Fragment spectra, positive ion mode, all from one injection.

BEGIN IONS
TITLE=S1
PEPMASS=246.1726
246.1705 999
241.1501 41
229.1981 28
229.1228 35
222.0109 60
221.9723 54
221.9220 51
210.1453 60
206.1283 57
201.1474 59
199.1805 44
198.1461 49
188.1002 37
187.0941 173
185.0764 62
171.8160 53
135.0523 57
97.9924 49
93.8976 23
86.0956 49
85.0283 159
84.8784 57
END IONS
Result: Small ions: 86.0956 C5H12N+. No formula scored well. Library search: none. Observed at 2.2 min.

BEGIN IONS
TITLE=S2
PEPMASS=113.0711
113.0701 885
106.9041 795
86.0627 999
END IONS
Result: Ion formula probably C5H9N2O+. This scan alone may not settle the call. Observed at 2.4 min.

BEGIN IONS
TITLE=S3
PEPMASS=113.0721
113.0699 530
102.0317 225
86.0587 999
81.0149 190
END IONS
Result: Composition C5H9N2O+; not identified further. This scan alone may not settle the call. Observed at 0.9 min.

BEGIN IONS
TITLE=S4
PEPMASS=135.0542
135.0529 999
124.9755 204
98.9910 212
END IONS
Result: Composition C5H8N2NaO+; not identified further. This ion alone may not settle the call. Observed at 0.8 min.

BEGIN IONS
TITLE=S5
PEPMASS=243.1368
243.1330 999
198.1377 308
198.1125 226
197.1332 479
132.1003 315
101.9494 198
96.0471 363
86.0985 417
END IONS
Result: Mass differences fit CH3NO to 198.1125. Ion formula probably C11H19N2O4+. This scan alone may not settle the call. Observed at 2.5 min.

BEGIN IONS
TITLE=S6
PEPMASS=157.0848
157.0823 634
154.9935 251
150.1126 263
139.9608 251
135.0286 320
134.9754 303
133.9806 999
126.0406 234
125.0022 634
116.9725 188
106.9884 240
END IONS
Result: Mass differences fit CH5N to 126.0406. No formula scored well. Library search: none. Observed at 1.6 min.

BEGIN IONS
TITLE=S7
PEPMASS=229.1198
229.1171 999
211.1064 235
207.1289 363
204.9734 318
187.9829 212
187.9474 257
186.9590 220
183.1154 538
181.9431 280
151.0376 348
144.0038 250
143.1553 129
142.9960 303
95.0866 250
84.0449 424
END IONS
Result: Mass differences fit H2O to 211.1064. Ion formula probably C10H17N2O4+. This scan alone may not settle the call. Observed at 1.3 min.

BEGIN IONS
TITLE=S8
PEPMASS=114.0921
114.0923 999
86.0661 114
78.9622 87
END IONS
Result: Ion formula probably C6H12NO+. This scan alone may not settle the call. Observed at 1.9 min.

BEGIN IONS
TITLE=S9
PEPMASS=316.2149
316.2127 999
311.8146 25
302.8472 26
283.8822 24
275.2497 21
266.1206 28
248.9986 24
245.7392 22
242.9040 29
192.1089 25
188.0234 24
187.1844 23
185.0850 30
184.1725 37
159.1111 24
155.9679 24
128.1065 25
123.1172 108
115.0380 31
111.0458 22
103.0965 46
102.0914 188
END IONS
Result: Ion formula probably C16H30NO5+. This scan alone may not settle the call. Observed at 2.3 min.

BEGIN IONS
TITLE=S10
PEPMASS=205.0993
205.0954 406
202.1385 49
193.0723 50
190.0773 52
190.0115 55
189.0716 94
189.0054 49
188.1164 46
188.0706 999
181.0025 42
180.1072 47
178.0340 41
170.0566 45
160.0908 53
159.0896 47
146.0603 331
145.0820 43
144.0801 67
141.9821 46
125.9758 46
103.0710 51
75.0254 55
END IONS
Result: Mass differences fit NH3 to 188.0706. Likely Tryptophan, NC(Cc1c[nH]c2ccccc12)C(=O)O (C11H12N2O2, [M+H]+). Likely class: Indoles and derivatives. This scan alone may not settle the call. Estimated probability 0.79. Observed at 1.0 min.
Candidates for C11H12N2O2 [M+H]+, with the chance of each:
Tryptophan, NC(Cc1c[nH]c2ccccc12)C(=O)O 79%
other 21%

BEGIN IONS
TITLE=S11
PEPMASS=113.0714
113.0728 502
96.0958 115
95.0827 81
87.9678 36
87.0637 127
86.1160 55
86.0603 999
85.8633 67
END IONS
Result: Mass differences fit HCN to 86.0603. Small ions: 86.0603 C4H8NO+. Formula candidates: C5H9N2O+ (38% of fragment height). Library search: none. Observed at 0.9 min.

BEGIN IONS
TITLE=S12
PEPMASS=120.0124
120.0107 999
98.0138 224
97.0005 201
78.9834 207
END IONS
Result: Ion formula probably C3H6NO2S+. This scan alone may not settle the call. Observed at 0.8 min.

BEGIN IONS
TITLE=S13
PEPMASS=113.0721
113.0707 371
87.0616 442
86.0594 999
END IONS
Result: Mass differences fit HCN to 86.0594. Likely formula C5H8N2O ([M+H]+, ion C5H9N2O+). Estimated probability 0.87. Observed at 0.8 min.

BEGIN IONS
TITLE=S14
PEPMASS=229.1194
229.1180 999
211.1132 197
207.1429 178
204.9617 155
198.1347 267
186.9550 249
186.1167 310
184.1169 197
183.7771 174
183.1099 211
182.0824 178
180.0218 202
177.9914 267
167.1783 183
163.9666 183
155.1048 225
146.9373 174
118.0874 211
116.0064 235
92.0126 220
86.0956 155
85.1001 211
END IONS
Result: Ion formula probably C10H17N2O4+. This scan alone may not settle the call. Some main peaks are unassigned, so the spectrum may be mixed. Observed at 1.2 min.

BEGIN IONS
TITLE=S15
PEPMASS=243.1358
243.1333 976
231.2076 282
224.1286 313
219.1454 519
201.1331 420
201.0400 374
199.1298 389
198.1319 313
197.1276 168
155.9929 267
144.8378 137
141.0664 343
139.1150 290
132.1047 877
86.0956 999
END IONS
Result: Mass differences fit CH2O2 to 197.1276. Ion formula probably C11H19N2O4+. Some main peaks are unassigned, so the spectrum may be mixed. Observed at 2.5 min.

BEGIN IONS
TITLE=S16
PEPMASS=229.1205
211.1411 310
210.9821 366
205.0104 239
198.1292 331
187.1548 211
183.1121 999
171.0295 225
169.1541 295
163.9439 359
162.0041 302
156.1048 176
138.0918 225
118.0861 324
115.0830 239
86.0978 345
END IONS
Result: Mass differences fit CH2O2 to 183.1121. Ion formula probably C10H17N2O4+. Observed at 1.2 min.

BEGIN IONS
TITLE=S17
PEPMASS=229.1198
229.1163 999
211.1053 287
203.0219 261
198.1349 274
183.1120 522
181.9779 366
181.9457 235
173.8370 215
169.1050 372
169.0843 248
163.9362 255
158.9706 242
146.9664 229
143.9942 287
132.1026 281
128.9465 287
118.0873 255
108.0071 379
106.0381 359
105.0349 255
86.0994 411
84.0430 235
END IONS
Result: Mass differences fit CH2O2 to 183.1120. Likely formula C10H16N2O4 ([M+H]+, ion C10H17N2O4+). Observed at 1.4 min.

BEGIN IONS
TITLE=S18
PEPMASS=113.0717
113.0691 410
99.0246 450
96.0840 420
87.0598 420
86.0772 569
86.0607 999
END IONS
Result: Mass differences fit HCN to 86.0607. Likely formula C5H8N2O ([M+H]+, ion C5H9N2O+). Observed at 2.3 min.

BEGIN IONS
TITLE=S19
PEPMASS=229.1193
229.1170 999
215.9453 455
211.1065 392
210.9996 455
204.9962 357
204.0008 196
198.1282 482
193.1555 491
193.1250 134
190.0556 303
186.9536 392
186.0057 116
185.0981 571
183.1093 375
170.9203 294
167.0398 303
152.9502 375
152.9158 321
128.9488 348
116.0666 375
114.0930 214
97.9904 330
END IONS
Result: Mass differences fit H2O to 211.1065. Ion formula probably C10H17N2O4+. This scan alone may not settle the call. Some main peaks are unassigned, so the spectrum may be mixed. Observed at 1.6 min.

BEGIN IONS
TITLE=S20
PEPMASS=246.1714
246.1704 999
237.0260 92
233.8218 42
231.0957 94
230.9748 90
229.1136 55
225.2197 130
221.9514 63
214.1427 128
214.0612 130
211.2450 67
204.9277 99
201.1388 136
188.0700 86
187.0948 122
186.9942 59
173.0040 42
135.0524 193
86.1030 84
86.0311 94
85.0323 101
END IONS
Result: Mass differences fit CH4O to 214.1427, C3H9N to 187.0948. No formula scored well. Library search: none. Observed at 2.1 min.

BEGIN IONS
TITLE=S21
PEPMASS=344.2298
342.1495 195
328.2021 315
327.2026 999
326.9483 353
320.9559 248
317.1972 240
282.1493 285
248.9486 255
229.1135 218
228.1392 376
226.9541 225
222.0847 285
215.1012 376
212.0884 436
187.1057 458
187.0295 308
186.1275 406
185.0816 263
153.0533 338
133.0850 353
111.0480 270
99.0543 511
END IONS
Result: Ion formula probably C14H34NO8+. This ion alone may not settle the call. Some main peaks are unassigned, so the spectrum may be mixed. Observed at 2.5 min.

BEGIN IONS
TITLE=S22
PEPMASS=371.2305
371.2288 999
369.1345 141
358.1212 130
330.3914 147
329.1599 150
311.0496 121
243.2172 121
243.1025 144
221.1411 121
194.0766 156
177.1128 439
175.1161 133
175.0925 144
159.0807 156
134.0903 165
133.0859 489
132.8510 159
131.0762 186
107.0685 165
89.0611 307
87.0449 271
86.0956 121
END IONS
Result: Small ions: 87.0449 C4H7O2+, 86.0956 C5H12N+. No formula scored well. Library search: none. Observed at 2.6 min.

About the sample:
Organism or sample type: Homo sapiens
MS platform: maXis
Material: hand skin swab
Method: C18 reverse phase, ESI positive, maXis
Extract: ethanol-water (1:1)
Clinical group: healthy
Title: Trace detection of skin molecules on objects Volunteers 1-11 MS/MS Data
